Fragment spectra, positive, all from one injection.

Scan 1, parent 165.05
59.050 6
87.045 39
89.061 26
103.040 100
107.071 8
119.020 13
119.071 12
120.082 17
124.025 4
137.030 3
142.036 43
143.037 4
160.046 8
Reads as magnesium adduct ion (MgC6H9N2O2+). A better scan would help confirm this. Elutes at 462 s.

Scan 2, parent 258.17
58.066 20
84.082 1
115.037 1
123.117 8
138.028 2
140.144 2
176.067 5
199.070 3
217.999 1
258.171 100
Low-mass fragments fit 140.144 C9H18N+, 123.117 C9H15+, 84.082 C5H10N+. Elutes at 464 s.

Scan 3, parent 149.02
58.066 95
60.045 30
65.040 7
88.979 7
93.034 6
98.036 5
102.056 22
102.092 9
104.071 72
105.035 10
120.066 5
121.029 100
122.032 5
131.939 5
Low-mass fragments fit 93.034 C6H5O+. Elutes at 471 s.

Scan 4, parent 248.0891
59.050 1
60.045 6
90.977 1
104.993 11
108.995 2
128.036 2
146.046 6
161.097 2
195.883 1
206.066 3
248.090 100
Low-mass fragments fit 128.036 C5H6NO3+, 60.045 C2H6NO+, 59.050 C3H7O+. Elutes at 480 s.

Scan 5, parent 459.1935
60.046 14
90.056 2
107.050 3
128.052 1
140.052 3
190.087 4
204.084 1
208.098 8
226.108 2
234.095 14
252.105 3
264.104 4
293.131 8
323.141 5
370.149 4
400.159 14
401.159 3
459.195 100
Low-mass fragments fit 107.050 C7H7O+, 90.056 C3H8NO2+. Elutes at 485 s.

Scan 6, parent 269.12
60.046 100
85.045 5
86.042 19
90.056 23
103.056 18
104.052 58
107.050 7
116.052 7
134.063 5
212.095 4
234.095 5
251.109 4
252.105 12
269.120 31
Low-mass fragments fit 107.050 C7H7O+, 60.046 C2H6NO+. Elutes at 486 s.

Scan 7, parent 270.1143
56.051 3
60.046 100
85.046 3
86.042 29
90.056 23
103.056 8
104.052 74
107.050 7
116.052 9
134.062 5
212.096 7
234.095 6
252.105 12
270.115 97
Low-mass fragments fit 107.050 C7H7O+, 90.056 C3H8NO2+. Elutes at 488 s.

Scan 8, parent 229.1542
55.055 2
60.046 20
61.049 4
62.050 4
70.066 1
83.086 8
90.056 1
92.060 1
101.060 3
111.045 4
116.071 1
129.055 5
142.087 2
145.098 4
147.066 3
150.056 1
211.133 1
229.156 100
Low-mass fragments fit 145.098 C6H13N2O2+, 129.055 C6H9O3+, 111.045 C6H7O2+, 101.060 C5H9O2+, 83.086 C6H11+. Elutes at 490 s.

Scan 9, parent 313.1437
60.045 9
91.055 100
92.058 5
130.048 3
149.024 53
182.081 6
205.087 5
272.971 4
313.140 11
Low-mass fragments fit 91.055 C7H7+, 60.045 C2H6NO+. Commonly read as 91.055 (benzyl or tropylium), though other structures fit. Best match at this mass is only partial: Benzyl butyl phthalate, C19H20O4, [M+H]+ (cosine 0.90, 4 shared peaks). Elutes at 491 s.

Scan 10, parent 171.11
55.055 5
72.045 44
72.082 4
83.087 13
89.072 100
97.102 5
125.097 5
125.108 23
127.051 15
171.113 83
Low-mass fragments fit 89.072 C3H9N2O+. Elutes at 491 s.

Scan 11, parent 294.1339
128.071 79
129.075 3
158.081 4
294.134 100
No annotation. Elutes at 496 s.

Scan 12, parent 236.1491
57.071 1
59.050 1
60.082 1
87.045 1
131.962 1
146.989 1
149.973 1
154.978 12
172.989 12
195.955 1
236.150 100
Reads as inorganic or metal-containing ion. Elutes at 498 s.

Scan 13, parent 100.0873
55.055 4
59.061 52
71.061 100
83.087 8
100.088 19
Low-mass fragments fit 83.087 C6H11+, 71.061 C3H7N2+. Elutes at 499 s.

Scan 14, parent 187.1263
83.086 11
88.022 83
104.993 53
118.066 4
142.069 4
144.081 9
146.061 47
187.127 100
Low-mass fragments fit 83.086 C6H11+. Elutes at 500 s.

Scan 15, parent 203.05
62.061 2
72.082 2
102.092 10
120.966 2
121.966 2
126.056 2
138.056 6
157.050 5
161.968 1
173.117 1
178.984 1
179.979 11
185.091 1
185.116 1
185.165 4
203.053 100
Low-mass fragments fit 138.056 C7H8NO2+, 126.056 C6H8NO2+, 72.082 C4H10N+, 62.061 C2H8NO+. Elutes at 503 s.

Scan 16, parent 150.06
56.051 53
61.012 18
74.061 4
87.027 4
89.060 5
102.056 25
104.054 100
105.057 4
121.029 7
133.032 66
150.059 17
Low-mass fragments fit 102.056 C4H8NO2+, 89.060 C4H9O2+. Elutes at 505 s.

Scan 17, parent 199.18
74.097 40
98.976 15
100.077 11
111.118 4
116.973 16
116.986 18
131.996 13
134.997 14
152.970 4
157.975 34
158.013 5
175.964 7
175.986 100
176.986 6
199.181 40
Low-mass fragments fit 100.077 C5H10NO+, 74.097 C4H12N+. Elutes at 512 s.

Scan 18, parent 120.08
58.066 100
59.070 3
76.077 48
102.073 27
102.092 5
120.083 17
Unknown. Elutes at 518 s.

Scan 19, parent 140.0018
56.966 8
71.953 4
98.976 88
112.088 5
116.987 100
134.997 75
Reads as inorganic or metal-containing ion. Elutes at 519 s.

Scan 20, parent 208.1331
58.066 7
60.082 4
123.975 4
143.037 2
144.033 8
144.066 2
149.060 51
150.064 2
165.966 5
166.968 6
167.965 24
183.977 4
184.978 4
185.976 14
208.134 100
Low-mass fragments fit 60.082 C3H10N+, 58.066 C3H8N+. Elutes at 522 s.

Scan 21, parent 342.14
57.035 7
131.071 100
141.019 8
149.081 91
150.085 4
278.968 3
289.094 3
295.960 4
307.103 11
Low-mass fragments fit 131.071 C6H11O3+, 57.035 C3H5O+. Elutes at 542 s.

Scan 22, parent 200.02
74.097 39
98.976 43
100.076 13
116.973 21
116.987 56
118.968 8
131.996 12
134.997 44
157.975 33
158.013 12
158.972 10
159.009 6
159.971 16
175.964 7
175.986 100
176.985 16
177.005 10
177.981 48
Not annotated. Elutes at 550 s.

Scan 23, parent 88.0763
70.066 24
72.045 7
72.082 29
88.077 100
Low-mass fragments fit 72.082 C4H10N+, 72.045 C3H6NO+, 70.066 C4H8N+. Commonly read as 70.066 (proline immonium), though other structures fit. Elutes at 553 s.

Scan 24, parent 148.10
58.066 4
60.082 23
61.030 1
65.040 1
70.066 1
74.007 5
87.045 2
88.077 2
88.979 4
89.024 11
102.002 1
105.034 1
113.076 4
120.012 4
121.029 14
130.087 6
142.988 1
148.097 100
No annotation. Elutes at 555 s.

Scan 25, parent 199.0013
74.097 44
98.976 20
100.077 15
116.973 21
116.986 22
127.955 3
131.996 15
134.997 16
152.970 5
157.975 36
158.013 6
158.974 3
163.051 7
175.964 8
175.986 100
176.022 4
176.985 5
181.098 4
Reads as inorganic or metal-containing ion. Elutes at 555 s.

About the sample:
Organism: Avena barbata
MS platform: Q Exactive
Preparation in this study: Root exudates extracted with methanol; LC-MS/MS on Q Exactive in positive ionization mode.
Run details: extract: methanol; time: 3 weeks; material: root exudate; setting: hydroponic culture; method: positive mode, MS/MS, Q Exactive
Project: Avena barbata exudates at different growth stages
Keywords: Plant exudates, LCMS, Avena
MassIVE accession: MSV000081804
